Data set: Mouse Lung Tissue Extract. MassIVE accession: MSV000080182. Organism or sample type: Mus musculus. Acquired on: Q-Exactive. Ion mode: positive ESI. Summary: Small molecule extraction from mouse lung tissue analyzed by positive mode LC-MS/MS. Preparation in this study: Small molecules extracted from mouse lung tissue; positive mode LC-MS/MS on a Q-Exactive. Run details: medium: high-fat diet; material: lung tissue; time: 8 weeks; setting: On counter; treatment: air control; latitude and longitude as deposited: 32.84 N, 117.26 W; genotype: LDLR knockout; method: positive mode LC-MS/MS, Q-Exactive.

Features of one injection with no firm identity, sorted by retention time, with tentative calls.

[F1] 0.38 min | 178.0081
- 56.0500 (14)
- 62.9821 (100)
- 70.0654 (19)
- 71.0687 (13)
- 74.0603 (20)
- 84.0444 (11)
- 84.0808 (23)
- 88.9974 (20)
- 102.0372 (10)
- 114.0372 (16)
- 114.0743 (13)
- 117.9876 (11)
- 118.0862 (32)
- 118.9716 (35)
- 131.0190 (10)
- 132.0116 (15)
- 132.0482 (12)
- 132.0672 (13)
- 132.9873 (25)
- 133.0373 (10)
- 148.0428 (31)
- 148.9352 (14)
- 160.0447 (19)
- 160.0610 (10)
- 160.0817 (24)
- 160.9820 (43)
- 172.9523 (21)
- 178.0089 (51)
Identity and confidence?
Mass differences fit NH3 to 160.9820, CH3NO to 132.9873, C2H4O2 to 117.9876. Formula: undetermined. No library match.

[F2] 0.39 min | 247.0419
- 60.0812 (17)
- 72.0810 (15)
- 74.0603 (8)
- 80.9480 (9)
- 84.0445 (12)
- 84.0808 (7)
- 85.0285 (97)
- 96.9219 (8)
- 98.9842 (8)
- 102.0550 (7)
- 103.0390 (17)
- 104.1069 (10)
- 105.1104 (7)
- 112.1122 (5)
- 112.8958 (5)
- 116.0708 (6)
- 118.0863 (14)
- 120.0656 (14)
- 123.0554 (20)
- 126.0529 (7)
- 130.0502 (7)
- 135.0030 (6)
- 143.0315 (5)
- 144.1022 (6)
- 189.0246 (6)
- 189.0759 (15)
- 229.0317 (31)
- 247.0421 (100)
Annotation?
Best ion formula, uncertain: C7H12NaO8+. This spectrum alone may not be enough to confirm it. (p = 0.60).
Peak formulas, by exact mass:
m/z 85.0285 C4H5O2+
m/z 103.0390 C4H7O3+
m/z 143.0315 C4H8NaO4+
m/z 229.0317 C7H10NaO7+ loss of H2O
m/z 247.0421 precursor

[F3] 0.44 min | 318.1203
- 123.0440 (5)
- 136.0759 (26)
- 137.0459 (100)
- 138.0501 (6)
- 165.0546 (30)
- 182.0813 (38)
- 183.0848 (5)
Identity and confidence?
Formula: undetermined. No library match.

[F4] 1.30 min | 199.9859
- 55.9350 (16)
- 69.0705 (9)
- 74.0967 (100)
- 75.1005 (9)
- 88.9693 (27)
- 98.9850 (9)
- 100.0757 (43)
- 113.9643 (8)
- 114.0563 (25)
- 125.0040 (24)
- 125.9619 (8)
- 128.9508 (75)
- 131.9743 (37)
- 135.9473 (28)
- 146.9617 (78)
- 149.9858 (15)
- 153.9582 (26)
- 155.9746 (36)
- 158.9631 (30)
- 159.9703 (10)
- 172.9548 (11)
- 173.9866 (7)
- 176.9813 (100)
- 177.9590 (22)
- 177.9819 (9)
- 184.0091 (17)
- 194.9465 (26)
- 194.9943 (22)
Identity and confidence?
Formula: undetermined. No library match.

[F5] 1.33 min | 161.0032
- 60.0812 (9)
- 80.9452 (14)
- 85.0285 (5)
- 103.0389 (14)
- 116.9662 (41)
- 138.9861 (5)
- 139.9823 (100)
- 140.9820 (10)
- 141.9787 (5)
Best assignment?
Likely inorganic or metal-containing ion. (p = 0.80)

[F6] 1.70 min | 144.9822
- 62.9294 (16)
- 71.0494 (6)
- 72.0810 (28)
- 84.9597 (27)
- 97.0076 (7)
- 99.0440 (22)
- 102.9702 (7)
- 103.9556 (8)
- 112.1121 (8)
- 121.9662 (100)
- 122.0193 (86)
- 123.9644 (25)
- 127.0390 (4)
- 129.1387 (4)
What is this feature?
Likely inorganic or metal-containing ion. (p = 0.80)

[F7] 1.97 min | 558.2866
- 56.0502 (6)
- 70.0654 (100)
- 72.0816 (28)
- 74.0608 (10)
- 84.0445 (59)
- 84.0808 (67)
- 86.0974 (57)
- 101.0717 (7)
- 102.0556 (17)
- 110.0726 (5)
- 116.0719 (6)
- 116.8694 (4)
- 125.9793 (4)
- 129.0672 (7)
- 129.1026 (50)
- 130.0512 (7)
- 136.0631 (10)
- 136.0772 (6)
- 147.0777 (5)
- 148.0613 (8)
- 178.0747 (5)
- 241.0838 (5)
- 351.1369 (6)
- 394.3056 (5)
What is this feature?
By mass alone: 116.0719 C5H10NO2+, 102.0556 C4H8NO2+, 101.0717 C4H9N2O+, 86.0974 C5H12N+, 84.0808 C5H10N+, 84.0445 C4H6NO+, 74.0608 C3H8NO+, 72.0816 C4H10N+, 70.0654 C4H8N+, 56.0502 C3H6N+. Formula: undetermined. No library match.

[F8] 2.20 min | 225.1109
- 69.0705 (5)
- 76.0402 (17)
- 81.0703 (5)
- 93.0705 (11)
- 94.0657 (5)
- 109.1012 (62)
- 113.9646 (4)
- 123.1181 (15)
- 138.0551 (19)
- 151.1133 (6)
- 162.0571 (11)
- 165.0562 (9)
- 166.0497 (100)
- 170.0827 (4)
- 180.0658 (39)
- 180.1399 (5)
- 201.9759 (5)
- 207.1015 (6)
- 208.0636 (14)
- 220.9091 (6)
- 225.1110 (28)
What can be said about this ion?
Best ion formula, uncertain: C12H17O4+. This spectrum alone may not be enough to confirm it. Much of the strong signal is not assigned to this ion.

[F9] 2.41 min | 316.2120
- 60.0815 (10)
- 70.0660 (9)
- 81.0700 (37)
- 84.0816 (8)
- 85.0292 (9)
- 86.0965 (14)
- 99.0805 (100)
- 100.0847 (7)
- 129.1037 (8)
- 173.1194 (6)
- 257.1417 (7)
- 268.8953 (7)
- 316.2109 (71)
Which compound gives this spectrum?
Composition C16H30NO5+; not identified further. This scan alone may not settle the call. (p = 0.97).
Peak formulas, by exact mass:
m/z 60.0815 C3H10N+
m/z 70.0660 C4H8N+
m/z 81.0700 C6H9+
m/z 84.0816 C5H10N+
m/z 85.0292 C4H5O2+
m/z 86.0965 C5H12N+
m/z 99.0805 C6H11O+
m/z 316.2109 precursor

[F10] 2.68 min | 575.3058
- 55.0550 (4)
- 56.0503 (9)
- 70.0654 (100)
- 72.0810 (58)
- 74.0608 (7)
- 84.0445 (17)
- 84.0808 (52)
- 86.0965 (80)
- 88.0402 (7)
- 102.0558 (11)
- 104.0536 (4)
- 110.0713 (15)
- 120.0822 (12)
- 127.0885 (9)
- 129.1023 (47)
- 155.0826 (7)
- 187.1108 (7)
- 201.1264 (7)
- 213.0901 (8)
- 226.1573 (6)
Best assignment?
By mass alone: 102.0558 C4H8NO2+, 88.0402 C3H6NO2+, 86.0965 C5H12N+, 84.0808 C5H10N+, 84.0445 C4H6NO+, 74.0608 C3H8NO+, 72.0810 C4H10N+, 70.0654 C4H8N+, 56.0503 C3H6N+. Formula: undetermined. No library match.

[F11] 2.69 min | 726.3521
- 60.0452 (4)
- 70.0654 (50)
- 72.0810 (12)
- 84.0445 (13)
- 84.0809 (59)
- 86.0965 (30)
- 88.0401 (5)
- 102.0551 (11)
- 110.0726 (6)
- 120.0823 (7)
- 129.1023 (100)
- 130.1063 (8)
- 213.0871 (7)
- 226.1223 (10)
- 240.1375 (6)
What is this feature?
By mass alone: 102.0551 C4H8NO2+, 86.0965 C5H12N+, 84.0809 C5H10N+, 84.0445 C4H6NO+, 72.0810 C4H10N+, 70.0654 C4H8N+. Formula: undetermined. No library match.

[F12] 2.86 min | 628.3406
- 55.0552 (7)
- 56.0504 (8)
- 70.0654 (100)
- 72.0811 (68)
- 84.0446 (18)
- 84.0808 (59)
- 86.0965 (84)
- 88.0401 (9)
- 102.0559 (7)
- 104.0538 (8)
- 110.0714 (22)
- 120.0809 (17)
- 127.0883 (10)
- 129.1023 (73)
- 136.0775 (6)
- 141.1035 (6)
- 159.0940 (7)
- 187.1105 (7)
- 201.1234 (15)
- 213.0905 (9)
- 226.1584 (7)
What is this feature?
By mass alone: 141.1035 C7H13N2O+, 120.0809 C8H10N+, 102.0559 C4H8NO2+, 88.0401 C3H6NO2+, 86.0965 C5H12N+, 84.0808 C5H10N+, 84.0446 C4H6NO+, 72.0811 C4H10N+, 70.0654 C4H8N+, 56.0504 C3H6N+, 55.0552 C4H7+. Formula: undetermined. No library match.

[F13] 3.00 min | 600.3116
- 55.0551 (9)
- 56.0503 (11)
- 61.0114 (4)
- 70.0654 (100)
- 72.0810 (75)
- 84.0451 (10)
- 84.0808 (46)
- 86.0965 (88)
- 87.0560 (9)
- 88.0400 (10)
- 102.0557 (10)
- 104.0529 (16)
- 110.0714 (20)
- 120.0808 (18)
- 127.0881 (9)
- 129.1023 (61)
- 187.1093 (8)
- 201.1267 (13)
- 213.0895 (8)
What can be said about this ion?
By mass alone: 120.0808 C8H10N+, 102.0557 C4H8NO2+, 88.0400 C3H6NO2+, 87.0560 C3H7N2O+, 86.0965 C5H12N+, 84.0808 C5H10N+, 84.0451 C4H6NO+, 72.0810 C4H10N+, 70.0654 C4H8N+, 56.0503 C3H6N+, 55.0551 C4H7+. Formula: undetermined. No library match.

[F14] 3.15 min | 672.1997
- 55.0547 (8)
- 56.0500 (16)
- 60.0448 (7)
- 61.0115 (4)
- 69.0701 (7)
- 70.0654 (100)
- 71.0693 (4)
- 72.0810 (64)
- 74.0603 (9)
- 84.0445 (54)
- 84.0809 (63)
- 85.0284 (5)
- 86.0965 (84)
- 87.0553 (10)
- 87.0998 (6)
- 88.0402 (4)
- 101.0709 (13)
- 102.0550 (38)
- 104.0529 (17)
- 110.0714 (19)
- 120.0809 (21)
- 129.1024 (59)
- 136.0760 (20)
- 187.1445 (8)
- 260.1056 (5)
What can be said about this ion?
By mass alone: 120.0809 C8H10N+, 102.0550 C4H8NO2+, 101.0709 C4H9N2O+, 87.0553 C3H7N2O+, 86.0965 C5H12N+, 85.0284 C4H5O2+, 84.0809 C5H10N+, 84.0445 C4H6NO+, 74.0603 C3H8NO+, 72.0810 C4H10N+, 70.0654 C4H8N+, 69.0701 C5H9+, 60.0448 C2H6NO+, 56.0500 C3H6N+, 55.0547 C4H7+. Formula: undetermined. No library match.

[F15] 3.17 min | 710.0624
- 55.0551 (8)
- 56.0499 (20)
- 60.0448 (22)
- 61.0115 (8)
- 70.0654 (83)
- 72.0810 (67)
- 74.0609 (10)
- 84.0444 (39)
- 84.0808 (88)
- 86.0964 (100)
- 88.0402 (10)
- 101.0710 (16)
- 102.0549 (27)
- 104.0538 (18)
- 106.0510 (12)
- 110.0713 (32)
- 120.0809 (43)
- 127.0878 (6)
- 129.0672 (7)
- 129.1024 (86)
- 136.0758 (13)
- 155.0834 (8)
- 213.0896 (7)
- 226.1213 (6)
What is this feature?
By mass alone: 127.0878 C6H11N2O+, 120.0809 C8H10N+, 102.0549 C4H8NO2+, 101.0710 C4H9N2O+, 88.0402 C3H6NO2+, 86.0964 C5H12N+, 84.0808 C5H10N+, 84.0444 C4H6NO+, 74.0609 C3H8NO+, 72.0810 C4H10N+, 70.0654 C4H8N+, 60.0448 C2H6NO+, 56.0499 C3H6N+, 55.0551 C4H7+. Formula: undetermined. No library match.

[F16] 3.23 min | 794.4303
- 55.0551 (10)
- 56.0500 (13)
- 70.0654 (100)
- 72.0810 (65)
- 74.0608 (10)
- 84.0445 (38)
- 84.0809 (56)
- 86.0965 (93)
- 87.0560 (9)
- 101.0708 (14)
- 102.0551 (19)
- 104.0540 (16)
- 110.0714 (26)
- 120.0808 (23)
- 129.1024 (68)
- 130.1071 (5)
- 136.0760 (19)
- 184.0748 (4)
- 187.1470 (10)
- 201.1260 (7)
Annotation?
By mass alone: 120.0808 C8H10N+, 102.0551 C4H8NO2+, 101.0708 C4H9N2O+, 87.0560 C3H7N2O+, 86.0965 C5H12N+, 84.0809 C5H10N+, 84.0445 C4H6NO+, 74.0608 C3H8NO+, 72.0810 C4H10N+, 70.0654 C4H8N+, 56.0500 C3H6N+, 55.0551 C4H7+. Formula: undetermined. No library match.

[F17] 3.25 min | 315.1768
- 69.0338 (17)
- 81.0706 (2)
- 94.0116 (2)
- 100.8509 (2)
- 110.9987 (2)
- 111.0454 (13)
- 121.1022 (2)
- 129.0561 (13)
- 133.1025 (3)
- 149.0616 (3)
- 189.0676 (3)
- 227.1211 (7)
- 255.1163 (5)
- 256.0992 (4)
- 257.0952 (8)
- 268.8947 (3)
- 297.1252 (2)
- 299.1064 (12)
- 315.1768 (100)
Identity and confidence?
By mass alone: 133.1025 C10H13+, 121.1022 C9H13+, 111.0454 C6H7O2+, 81.0706 C6H9+. Formula: undetermined. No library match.

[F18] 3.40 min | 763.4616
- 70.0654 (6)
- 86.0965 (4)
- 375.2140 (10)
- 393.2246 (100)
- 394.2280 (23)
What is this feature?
[2M+Na]+ of C20H34O6; best candidate, uncertain: 6-keto-PGF1a, CCCCCC(O)C=CC1C(O)CC(O)C1CC(=O)CCCCC(=O)O. Likely class: Fatty Acyls. This ion alone may not settle the call. (p = 0.60)

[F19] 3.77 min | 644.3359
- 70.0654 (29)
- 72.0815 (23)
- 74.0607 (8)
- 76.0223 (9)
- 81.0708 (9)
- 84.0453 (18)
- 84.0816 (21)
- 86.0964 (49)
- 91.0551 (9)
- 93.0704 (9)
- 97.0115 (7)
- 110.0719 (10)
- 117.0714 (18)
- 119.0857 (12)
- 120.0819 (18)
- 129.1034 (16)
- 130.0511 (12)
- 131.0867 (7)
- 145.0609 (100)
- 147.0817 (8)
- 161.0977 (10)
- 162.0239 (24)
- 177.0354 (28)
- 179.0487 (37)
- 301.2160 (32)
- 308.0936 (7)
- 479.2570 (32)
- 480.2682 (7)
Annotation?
By mass alone: 131.0867 C10H11+, 129.1034 C6H13N2O+, 120.0819 C8H10N+, 119.0857 C9H11+, 93.0704 C7H9+, 91.0551 C7H7+, 86.0964 C5H12N+, 84.0816 C5H10N+, 84.0453 C4H6NO+, 81.0708 C6H9+, 74.0607 C3H8NO+, 72.0815 C4H10N+, 70.0654 C4H8N+. Formula: undetermined. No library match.
